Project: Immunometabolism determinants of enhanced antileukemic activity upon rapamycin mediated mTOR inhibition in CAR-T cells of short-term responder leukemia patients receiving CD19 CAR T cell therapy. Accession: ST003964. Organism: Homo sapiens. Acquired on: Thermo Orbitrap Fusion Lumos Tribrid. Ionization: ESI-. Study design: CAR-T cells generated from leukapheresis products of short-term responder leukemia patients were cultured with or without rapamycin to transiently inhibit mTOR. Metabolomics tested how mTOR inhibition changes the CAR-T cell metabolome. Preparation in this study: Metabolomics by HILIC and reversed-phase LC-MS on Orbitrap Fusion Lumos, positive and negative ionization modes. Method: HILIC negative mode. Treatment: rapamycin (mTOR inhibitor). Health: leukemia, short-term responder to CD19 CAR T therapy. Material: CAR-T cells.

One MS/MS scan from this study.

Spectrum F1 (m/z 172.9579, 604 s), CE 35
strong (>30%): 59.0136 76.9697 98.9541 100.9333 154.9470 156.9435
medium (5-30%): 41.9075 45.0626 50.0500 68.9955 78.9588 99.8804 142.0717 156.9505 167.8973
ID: Reads as inorganic or metal-containing ion. (p = 0.80)
